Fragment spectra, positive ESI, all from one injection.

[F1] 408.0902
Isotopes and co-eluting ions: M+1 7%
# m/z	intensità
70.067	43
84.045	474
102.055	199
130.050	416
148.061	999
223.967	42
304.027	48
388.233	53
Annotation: Small ions: 148.061 C5H10NO4+, 130.050 C5H8NO3+, 102.055 C4H8NO2+, 84.045 C4H6NO+. Formula: undetermined. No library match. Retention time: 0.8 min. Energy setting: 35.

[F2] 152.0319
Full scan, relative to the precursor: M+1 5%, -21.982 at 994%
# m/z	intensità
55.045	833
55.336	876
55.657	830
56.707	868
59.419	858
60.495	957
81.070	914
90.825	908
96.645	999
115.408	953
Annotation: Ion formula C5H7NNaO3+; adduct and structure open. This ion alone may not settle the call. Much of the strong signal is not assigned to this ion. Retention time: 0.8 min. Energy setting: 35.

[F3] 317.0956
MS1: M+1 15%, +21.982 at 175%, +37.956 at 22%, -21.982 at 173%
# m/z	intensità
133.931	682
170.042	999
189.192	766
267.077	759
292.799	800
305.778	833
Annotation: Ion formula C10H18N2NaO8+; adduct and structure open. This ion alone may not settle the call. Much of the strong signal is not assigned to this ion. Retention time: 0.8 min. Energy setting: 35.

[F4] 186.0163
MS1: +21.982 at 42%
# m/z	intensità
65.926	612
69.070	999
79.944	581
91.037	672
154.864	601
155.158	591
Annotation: Ion formula C5H9KNO4+; adduct and structure open. This ion alone may not settle the call. Much of the strong signal is not assigned to this ion. Retention time: 0.8 min. Energy setting: 35.

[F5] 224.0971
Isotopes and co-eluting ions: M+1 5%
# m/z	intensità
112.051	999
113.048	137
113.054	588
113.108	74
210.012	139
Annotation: Ion formula C8H11N6O2+; adduct and structure open. The selected precursor is its M+1 isotope peak. Retention time: 0.8 min. Energy setting: 35.

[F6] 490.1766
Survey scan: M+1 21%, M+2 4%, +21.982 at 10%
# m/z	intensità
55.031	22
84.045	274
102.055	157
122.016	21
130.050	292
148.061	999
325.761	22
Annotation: Reads as magnesium adduct ion (MgC17H30N4O11+). Retention time: 0.8 min. Energy setting: 35.

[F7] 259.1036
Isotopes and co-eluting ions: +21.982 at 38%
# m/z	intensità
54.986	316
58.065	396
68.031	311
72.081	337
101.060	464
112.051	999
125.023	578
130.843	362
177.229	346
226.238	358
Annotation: Ion formula C9H15N4O5+; adduct and structure open. This scan alone may not settle the call. Retention time: 0.8 min. Energy setting: 35.
Assigned peaks: 125.023 C6H5O3+ (C3H10N4O2 lost) | 112.051 C4H6N3O+ (C5H9NO4 lost) | 101.060 C5H9O2+ (C4H6N4O3 lost) | 72.081 C4H10N+ (C5H5N3O5 lost) | 58.065 C3H8N+

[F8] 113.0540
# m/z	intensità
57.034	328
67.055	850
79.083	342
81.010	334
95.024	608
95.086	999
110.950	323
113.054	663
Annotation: Ion formula C4H6N3O+; adduct and structure open. The selected precursor is its M+1 isotope peak. The spectrum may be mixed. Retention time: 0.8 min. Energy setting: 35.

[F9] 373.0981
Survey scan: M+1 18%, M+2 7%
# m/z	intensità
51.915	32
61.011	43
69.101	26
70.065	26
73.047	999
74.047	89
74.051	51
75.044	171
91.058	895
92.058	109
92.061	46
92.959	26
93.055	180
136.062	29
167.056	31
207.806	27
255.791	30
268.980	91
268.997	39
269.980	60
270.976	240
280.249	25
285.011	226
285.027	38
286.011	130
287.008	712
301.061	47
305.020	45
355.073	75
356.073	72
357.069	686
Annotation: Likely siloxane background ion. Retention time: 0.8 min. Energy setting: 35.

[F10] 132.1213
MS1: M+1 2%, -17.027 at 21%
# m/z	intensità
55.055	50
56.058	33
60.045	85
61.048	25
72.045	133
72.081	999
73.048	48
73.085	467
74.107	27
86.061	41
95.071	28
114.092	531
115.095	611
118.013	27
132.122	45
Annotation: Best structure, with high confidence: N-acetylputrescine, CC(=O)NCCCCN (C6H14N2O, [M+H]+). The selected precursor is its M+1 isotope peak. Retention time: 0.9 min. Energy setting: 35.

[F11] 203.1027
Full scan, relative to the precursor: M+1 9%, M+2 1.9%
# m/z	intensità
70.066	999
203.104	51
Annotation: Best ion formula, uncertain: C8H15N2O4+. Retention time: 0.9 min. Energy setting: 35.
Assigned peaks: 203.104 precursor | 70.066 C4H8N+ (C4H7NO4 lost)

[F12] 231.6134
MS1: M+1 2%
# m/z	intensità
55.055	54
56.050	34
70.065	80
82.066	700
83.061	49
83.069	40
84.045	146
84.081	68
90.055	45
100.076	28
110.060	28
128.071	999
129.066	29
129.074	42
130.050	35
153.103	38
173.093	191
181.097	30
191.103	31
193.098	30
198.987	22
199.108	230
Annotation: Formula: undetermined. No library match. Retention time: 0.9 min. Energy setting: 35.

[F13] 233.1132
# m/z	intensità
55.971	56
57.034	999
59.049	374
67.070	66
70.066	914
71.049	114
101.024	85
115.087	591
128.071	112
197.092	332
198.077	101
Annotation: Ion C9H17N2O5+, likely [M+H]+ of C9H16N2O5; structure open. The spectrum may be mixed. Retention time: 0.9 min. Energy setting: 35.
Chance of each structure for C9H16N2O5 [M+H]+: N2-Succinyl-ornithine, NCCCC(NC(=O)CCC(=O)O)C(=O)O, p=10% | none of these, p=90%
Assigned peaks: 198.077 C9H12NO4+ (H2O + NH3 lost) | 197.092 C9H13N2O3+ (2 H2O lost) | 128.071 C6H10NO2+ (C3H7NO3 lost) | 115.087 C5H11N2O+ (C4H6O4 lost) | 101.024 C4H5O3+ (C5H12N2O2 lost) | 71.049 C4H7O+ (C5H10N2O4 lost) | 70.066 C4H8N+ (C5H9NO5 lost) | 59.049 C3H7O+ (C6H10N2O4 lost) | 57.034 C3H5O+ (C6H12N2O4 lost)

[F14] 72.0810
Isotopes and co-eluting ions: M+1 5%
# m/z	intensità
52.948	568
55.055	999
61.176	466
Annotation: Ion formula C4H10N+; adduct and structure open. Possibly formed in the source. Much of the strong signal is not assigned to this ion. Retention time: 1.1 min. Energy setting: 35.

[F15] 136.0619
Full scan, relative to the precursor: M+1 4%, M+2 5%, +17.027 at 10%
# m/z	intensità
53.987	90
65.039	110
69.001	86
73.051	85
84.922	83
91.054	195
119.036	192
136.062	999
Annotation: Ion formula C5H6N5+; adduct and structure open. Possibly formed in the source. Retention time: 1.2 min. Energy setting: 35.

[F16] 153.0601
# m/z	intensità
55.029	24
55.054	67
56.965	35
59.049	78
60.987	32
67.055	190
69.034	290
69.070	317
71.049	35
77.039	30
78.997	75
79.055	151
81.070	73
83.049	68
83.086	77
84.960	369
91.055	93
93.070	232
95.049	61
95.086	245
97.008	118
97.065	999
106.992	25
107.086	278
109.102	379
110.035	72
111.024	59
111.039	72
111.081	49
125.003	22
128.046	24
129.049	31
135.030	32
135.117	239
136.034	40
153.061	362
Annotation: Ion formula C5H6N5O+; adduct and structure open. The selected precursor is its M+1 isotope peak. The spectrum may be mixed. Retention time: 1.2 min. Energy setting: 35.

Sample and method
Species: Vibrio cholerae
Acquired on: Thermo Fusion Orbitrap
Material: bacterial cells
Method: rp pos
Strain: N16961 background
This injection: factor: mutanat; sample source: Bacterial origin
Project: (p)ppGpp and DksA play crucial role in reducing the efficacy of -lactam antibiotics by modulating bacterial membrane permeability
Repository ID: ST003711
